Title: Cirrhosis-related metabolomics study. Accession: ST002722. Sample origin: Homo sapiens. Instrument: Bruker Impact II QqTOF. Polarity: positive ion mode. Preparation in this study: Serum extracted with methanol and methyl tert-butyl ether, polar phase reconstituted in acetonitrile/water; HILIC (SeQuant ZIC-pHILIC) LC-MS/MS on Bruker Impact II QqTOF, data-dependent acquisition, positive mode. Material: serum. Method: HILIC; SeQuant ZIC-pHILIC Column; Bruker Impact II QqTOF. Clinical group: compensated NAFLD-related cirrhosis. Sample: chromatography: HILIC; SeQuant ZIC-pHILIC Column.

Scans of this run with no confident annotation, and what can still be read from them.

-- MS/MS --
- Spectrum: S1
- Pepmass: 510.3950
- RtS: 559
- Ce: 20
104.1075		100 C5H14NO+
132.1026		12 C6H14NO2+
184.0729		37 C5H15NO4P+
508.3771		58
510.3906		73 C26H57NO6P+ (precursor)
Interpretation: C26H57NO6P+; most likely C26H56NO6P as [M+H]+. No structure assigned.

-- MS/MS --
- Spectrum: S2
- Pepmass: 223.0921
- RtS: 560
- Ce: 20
85.0284		84 C4H5O2+ (loss of C3H10N2O4)
97.0298		100 C5H5O2+ (loss of C2H10N2O4)
144.0666		82 C6H10NO3+ (loss of CH5NO3)
Interpretation: Ion formula probably C7H15N2O6+. Likely class: Organooxygen compounds.
Possible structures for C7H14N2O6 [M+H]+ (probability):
  NC(=O)NC1OC(CO)C(O)C(O)C1O, p=0.33
  something else, p=0.67

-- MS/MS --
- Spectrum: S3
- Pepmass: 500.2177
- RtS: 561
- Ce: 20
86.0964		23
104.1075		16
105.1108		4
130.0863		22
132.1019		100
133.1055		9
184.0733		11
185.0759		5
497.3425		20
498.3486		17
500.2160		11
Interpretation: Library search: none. Ranked ion formulas (unconfirmed): C27H32F2N3O2S+ 0.37. Low-mass fragments fit 104.1075 C5H14NO+, 86.0964 C5H12N+. Commonly read as 104.1075 (choline), though other structures fit.

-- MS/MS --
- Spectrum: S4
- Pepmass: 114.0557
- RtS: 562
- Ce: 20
68.0501		5 C4H6N+ (loss of CH2O2)
70.0654		100 C4H8N+ (loss of CO2)
Interpretation: C5H8NO2+; most likely C5H7NO2 as [M+H]+. No structure assigned.
Possible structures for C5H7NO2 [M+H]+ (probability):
  3,4-Dihydro-2H-pyrrole-5-carboxylic acid, O=C(O)C1=NCCC1, p=0.24
  6-oxa-1-azabicyclo[3.2.0]heptan-7-one, O=C1OC2CCCN12, p=0.05
  something else, p=0.71

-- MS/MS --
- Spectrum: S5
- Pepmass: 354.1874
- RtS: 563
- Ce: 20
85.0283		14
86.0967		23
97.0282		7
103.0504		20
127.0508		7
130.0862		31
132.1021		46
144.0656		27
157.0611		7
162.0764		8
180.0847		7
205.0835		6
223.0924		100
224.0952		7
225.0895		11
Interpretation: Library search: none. Ranked ion formulas (unconfirmed): C13H28N3O8+ 0.16. Low-mass fragments fit 86.0967 C5H12N+. Commonly read as 86.0967 (leucine or isoleucine immonium), though other structures fit.

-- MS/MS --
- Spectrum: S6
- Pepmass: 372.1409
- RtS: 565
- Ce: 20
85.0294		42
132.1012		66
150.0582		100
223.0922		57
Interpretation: Ion formula probably C15H27KNO7+. Another ion of the same compound would help confirm this.

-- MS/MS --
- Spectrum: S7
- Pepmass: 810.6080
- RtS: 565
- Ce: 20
184.0733		100 C5H15NO4P+
808.5799		36
810.6044		80 C46H85NO8P+ (precursor)
Interpretation: Ion formula probably C46H85NO8P+.

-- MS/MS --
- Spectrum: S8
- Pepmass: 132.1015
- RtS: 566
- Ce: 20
69.0700		17 C5H9+ (loss of CH5NO2)
86.0967		100 C5H12N+ (loss of CH2O2)
87.1000		9
Interpretation: [M+H]+ of C6H13NO2; probably Isoleucine, CCC(C)C(N)C(=O)O or a near isomer. Likely class: Carboxylic acids and derivatives.
Possible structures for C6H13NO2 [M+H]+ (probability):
  Isoleucine, CCC(C)C(N)C(=O)O, p=0.73
  something else, p=0.27

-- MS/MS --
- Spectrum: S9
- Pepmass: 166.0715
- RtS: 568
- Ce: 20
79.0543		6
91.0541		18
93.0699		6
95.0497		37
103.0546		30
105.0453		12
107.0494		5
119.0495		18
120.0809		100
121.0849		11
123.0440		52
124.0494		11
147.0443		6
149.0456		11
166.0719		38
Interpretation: Ion formula C6H8N5O+; adduct and structure open. A better scan would help confirm this. Much of the strong signal is not assigned to this ion. The spectrum may be mixed.

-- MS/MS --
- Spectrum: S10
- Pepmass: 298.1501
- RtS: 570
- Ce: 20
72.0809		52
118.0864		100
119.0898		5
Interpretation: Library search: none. Ranked ion formulas (unconfirmed): C11H24NO8+ 0.65; C15H24NO3S+ 0.18. Top candidate: [M+H]+ of C11H23NO8. Assuming C11H24NO8+: fragment formulas: 118.0864 C5H12NO2+, 72.0809 C4H10N+. Precursor loses C6H12O6 to 118.0864.

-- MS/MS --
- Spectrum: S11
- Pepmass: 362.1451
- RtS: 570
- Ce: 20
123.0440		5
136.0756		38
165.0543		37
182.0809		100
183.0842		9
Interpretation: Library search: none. No confident formula. Precursor loses C6H12O6 to 182.0809.

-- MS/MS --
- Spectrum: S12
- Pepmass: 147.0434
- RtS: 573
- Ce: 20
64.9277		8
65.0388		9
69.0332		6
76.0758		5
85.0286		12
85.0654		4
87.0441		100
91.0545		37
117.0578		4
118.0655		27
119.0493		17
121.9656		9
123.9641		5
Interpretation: Ion formula C9H7O2+; adduct and structure open. May be an in-source fragment.

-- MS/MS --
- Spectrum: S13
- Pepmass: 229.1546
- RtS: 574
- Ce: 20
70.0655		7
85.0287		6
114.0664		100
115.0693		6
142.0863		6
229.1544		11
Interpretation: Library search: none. Ranked ion formulas (unconfirmed): C11H21N2O3+ 0.73. Top candidate: [M+H]+ of C11H20N2O3. Assuming C11H21N2O3+: assigned ions: 142.0863 C7H12NO2+, 85.0287 C4H5O2+, 70.0655 C4H8N+.

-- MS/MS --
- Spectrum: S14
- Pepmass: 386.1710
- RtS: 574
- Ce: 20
146.0603		8 C9H8NO+
188.0703		100 C11H10NO2+ (loss of C9H14N2O3)
189.0738		12
205.0971		84 C11H13N2O2+ (loss of C9H11NO3)
206.0997		11
314.3420		18
Interpretation: Likely O=C(O)C(Cc1ccc(O)cc1)NC(Cc1c[nH]c2ccccc12)C(=O)O (C20H20N2O5, [M+NH4]+).
Possible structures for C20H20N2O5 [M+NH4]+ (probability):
  O=C(O)C(Cc1ccc(O)cc1)NC(Cc1c[nH]c2ccccc12)C(=O)O, p=0.76
  something else, p=0.24

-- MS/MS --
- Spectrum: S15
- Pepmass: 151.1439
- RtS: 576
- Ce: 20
76.0759		100 C3H10NO+ (loss of C3H9NO)
95.0608		5
Interpretation: Ion formula C6H19N2O2+; adduct and structure open.
